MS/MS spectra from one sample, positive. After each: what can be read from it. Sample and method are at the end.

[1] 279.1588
strong (>30%): 149.0233 [C8H5O3+]
weak (<5%): 220.9702 262.1758
Interpretation: C16H23O4+; most likely C16H22O4 as [M+H]+. No structure assigned. Class: Benzene and substituted derivatives. Retention 12.2 min.
Structure candidates for C16H22O4 [M+H]+, most likely first: 0.30 Dibutyl phthalate, CCCCOC(=O)c1ccccc1C(=O)OCCCC; 0.11 Diisobutyl phthalate, CC(C)COC(=O)c1ccccc1C(=O)OCC(C)C; 0.07 MEHP, CCCCC(CC)COC(=O)c1ccccc1C(=O)O; 0.05 Octyl hydrogen phthalate, CCCCCCCCOC(=O)c1ccccc1C(=O)O; 0.47 something else

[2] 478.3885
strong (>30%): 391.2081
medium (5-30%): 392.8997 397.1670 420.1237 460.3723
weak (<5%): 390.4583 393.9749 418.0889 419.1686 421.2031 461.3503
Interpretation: Ion formula probably C29H52NO4+. A better scan would help confirm this. Much of the strong signal is not assigned to this ion. Retention 12.4 min.

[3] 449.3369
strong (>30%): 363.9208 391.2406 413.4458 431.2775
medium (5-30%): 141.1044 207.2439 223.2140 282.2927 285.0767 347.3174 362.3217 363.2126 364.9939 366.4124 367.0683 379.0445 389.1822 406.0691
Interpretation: Ion formula probably C26H45N2O4+. A better scan would help confirm this. Much of the strong signal is not assigned to this ion. Retention 12.7 min.

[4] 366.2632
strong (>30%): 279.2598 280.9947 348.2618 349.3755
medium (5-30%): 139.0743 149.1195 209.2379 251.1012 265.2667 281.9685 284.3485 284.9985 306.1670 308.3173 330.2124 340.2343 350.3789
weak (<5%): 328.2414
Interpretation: Ion formula probably C21H36NO4+. Much of the strong signal is not assigned to this ion. Retention 12.8 min.

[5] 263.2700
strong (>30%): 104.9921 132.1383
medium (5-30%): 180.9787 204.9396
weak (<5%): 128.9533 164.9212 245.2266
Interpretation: Ion formula probably C14H35N2O2+. A better scan would help confirm this. Much of the strong signal is not assigned to this ion. Retention 13.1 min.

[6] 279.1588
strong (>30%): 149.0233 [C8H5O3+]
weak (<5%): 220.9708 243.8035
Interpretation: C16H23O4+; most likely C16H22O4 as [M+H]+. No structure assigned. Class: Benzene and substituted derivatives. Retention 13.1 min.
Structure candidates for C16H22O4 [M+H]+, most likely first: 0.30 Dibutyl phthalate, CCCCOC(=O)c1ccccc1C(=O)OCCCC; 0.11 Diisobutyl phthalate, CC(C)COC(=O)c1ccccc1C(=O)OCC(C)C; 0.08 MEHP, CCCCC(CC)COC(=O)c1ccccc1C(=O)O; 0.05 Octyl hydrogen phthalate, CCCCCCCCOC(=O)c1ccccc1C(=O)O; 0.46 something else

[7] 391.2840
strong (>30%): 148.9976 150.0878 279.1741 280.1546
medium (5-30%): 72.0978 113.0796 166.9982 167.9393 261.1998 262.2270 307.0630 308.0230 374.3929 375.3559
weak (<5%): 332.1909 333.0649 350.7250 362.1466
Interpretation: Ion formula probably C24H39O4+. A better scan would help confirm this. Much of the strong signal is not assigned to this ion. Retention 13.1 min.

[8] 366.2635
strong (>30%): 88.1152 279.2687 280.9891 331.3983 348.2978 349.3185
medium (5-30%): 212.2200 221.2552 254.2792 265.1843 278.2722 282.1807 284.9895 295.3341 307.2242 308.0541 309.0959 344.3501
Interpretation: Ion formula probably C21H36NO4+. Much of the strong signal is not assigned to this ion. Retention 13.2 min.

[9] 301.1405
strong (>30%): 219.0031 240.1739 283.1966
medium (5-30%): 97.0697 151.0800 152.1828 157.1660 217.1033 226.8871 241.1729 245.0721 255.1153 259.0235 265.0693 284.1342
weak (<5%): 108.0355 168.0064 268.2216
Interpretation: Ion formula C16H22NaO4+; adduct and structure open. Another ion of the same compound would help confirm this. Much of the strong signal is not assigned to this ion. Retention 13.2 min.

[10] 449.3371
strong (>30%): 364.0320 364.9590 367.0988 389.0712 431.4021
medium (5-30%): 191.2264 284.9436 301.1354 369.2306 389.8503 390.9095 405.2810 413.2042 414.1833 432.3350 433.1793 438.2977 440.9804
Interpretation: Ion formula probably C26H45N2O4+. A better scan would help confirm this. Much of the strong signal is not assigned to this ion. Retention 13.3 min.

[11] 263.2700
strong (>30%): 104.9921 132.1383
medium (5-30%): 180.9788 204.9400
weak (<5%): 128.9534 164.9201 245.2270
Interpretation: Ion formula probably C14H35N2O2+. A better scan would help confirm this. Much of the strong signal is not assigned to this ion. Retention 13.5 min.

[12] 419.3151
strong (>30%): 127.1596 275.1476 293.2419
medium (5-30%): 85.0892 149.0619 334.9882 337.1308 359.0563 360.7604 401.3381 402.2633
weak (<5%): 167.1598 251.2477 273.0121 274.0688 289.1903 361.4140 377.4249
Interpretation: Ion formula probably C26H43O4+. A better scan would help confirm this. Much of the strong signal is not assigned to this ion. Retention 13.5 min.

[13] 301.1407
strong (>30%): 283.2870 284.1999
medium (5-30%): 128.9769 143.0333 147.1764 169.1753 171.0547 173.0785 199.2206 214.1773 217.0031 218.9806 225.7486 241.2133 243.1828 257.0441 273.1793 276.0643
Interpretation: Ion formula C16H22NaO4+; adduct and structure open. Another ion of the same compound would help confirm this. Much of the strong signal is not assigned to this ion. Retention 13.6 min.

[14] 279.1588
strong (>30%): 149.0233 [C8H5O3+]
weak (<5%): 220.9709 262.1805
Interpretation: C16H23O4+; most likely C16H22O4 as [M+H]+. No structure assigned. Class: Benzene and substituted derivatives. Retention 13.7 min.
Structure candidates for C16H22O4 [M+H]+, most likely first: 0.30 Dibutyl phthalate, CCCCOC(=O)c1ccccc1C(=O)OCCCC; 0.11 Diisobutyl phthalate, CC(C)COC(=O)c1ccccc1C(=O)OCC(C)C; 0.07 MEHP, CCCCC(CC)COC(=O)c1ccccc1C(=O)O; 0.05 Octyl hydrogen phthalate, CCCCCCCCOC(=O)c1ccccc1C(=O)O; 0.47 something else

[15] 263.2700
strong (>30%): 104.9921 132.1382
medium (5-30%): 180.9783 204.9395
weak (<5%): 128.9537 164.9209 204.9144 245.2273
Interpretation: Ion formula probably C14H35N2O2+. A better scan would help confirm this. Much of the strong signal is not assigned to this ion. Retention 13.8 min.

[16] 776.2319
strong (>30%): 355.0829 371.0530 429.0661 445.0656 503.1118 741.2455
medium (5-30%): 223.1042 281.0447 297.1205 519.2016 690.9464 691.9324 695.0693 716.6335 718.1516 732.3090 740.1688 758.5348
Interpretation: Likely siloxane background ion. A better scan would help confirm this. Retention 13.9 min.

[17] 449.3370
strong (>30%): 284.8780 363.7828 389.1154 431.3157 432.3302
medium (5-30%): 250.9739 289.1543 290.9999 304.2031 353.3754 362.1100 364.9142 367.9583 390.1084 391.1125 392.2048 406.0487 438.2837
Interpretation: Ion formula probably C26H45N2O4+. A better scan would help confirm this. Much of the strong signal is not assigned to this ion. Retention 14.0 min.

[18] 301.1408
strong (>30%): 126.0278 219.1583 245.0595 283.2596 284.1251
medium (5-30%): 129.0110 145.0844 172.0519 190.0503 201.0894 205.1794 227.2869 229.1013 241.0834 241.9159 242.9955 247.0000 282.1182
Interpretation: Ion formula probably C16H22NaO4+. A better scan would help confirm this. Much of the strong signal is not assigned to this ion. Retention 14.4 min.

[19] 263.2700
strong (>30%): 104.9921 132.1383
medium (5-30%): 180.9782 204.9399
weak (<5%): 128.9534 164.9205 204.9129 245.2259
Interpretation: Ion formula probably C14H35N2O2+. A better scan would help confirm this. Retention 14.4 min.

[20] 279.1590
strong (>30%): 149.0233 [C8H5O3+]
weak (<5%): 220.9703 262.1783
Interpretation: C16H23O4+; most likely C16H22O4 as [M+H]+. No structure assigned. Retention 14.6 min.
Structure candidates for C16H22O4 [M+H]+, most likely first: 0.30 Dibutyl phthalate, CCCCOC(=O)c1ccccc1C(=O)OCCCC; 0.11 Diisobutyl phthalate, CC(C)COC(=O)c1ccccc1C(=O)OCC(C)C; 0.07 MEHP, CCCCC(CC)COC(=O)c1ccccc1C(=O)O; 0.05 Octyl hydrogen phthalate, CCCCCCCCOC(=O)c1ccccc1C(=O)O; 0.47 something else

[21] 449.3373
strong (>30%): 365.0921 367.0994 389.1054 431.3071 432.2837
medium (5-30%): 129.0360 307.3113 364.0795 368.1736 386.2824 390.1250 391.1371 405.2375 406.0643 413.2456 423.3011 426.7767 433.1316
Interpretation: Ion formula probably C26H45N2O4+. Much of the strong signal is not assigned to this ion. Retention 14.8 min.

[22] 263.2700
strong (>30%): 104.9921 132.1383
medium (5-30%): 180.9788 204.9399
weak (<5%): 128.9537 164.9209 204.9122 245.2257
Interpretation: Ion formula probably C14H35N2O2+. A better scan would help confirm this. Retention 14.9 min.

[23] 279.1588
strong (>30%): 149.0232 [C8H5O3+]
weak (<5%): 220.9704 262.1796
Interpretation: C16H23O4+; most likely C16H22O4 as [M+H]+. No structure assigned. Class: Benzene and substituted derivatives. Retention 15.0 min.
Structure candidates for C16H22O4 [M+H]+, most likely first: 0.30 Dibutyl phthalate, CCCCOC(=O)c1ccccc1C(=O)OCCCC; 0.11 Diisobutyl phthalate, CC(C)COC(=O)c1ccccc1C(=O)OCC(C)C; 0.07 MEHP, CCCCC(CC)COC(=O)c1ccccc1C(=O)O; 0.05 Octyl hydrogen phthalate, CCCCCCCCOC(=O)c1ccccc1C(=O)O; 0.47 something else

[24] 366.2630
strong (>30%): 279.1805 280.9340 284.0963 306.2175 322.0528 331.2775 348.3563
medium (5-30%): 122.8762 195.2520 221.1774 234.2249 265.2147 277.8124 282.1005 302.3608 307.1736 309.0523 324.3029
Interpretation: Ion formula probably C21H36NO4+. Much of the strong signal is not assigned to this ion. Retention 15.2 min.

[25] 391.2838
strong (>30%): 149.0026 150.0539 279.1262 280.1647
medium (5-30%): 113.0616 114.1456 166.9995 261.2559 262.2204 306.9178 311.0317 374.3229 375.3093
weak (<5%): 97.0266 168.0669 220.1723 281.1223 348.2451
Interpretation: Ion formula probably C24H39O4+. Much of the strong signal is not assigned to this ion. Retention 15.3 min.

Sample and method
MS platform: LTQ Velos ETD
Run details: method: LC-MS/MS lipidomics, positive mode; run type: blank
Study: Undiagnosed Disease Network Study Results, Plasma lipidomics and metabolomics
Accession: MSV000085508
